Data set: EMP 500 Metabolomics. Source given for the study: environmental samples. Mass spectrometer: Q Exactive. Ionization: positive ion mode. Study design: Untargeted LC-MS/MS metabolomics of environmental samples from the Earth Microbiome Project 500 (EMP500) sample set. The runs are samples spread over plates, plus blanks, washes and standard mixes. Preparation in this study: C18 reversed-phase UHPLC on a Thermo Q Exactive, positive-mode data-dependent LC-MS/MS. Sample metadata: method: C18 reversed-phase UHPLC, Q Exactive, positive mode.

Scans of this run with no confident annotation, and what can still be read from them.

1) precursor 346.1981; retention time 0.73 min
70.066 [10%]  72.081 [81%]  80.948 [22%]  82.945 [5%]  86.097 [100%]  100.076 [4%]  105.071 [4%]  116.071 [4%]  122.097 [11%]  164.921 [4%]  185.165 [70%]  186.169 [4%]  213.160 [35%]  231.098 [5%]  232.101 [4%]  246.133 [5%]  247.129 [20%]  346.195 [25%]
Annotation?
[M+H]+ of C15H27N3O6; a weak lead is Leu-Asp-Val, CC(C)CC(N)C(=O)NC(CC(=O)O)C(=O)NC(C(=O)O)C(C)C or something close to it. Class: Polypeptides.
Assigned peaks: 346.195 C15H28N3O6+ (precursor) | 247.129 C10H19N2O5+ loss of C5H9NO | 246.133 C11H20NO5+ | 231.098 C9H15N2O5+ | 213.160 C11H21N2O2+ | 185.165 C10H21N2O+ | 122.097 C8H12N+ | 105.071 C8H9+ | 86.097 C5H12N+ | 72.081 C4H10N+ | 70.066 C4H8N+

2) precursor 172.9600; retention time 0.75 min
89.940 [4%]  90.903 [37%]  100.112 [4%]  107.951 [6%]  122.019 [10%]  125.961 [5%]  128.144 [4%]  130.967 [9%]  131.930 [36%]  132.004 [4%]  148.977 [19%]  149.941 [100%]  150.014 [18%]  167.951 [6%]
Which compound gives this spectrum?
Reads as inorganic or metal-containing ion.

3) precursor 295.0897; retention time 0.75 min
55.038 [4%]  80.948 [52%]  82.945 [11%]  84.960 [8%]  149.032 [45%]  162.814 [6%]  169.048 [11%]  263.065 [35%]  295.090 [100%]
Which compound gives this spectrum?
Tentative composition C11H16N2NaO6+.
Assigned peaks: 295.090 C11H16N2NaO6+ (precursor) | 263.065 C10H12N2NaO5+ loss of CH4O | 169.048 C6H10NaO4+ | 149.032 C5H6N2NaO2+
Candidates for C11H16N2O6 [M+Na]+, with the chance of each: 2'-O-Methyl-5-methyluridine, COC1C(O)C(CO)OC1n1cc(C)c(=O)[nH]c1=O: 0.30 | COC1(CO)OC(n2cc(C)c(=O)[nH]c2=O)CC1O: 0.05 | none of these: 0.65
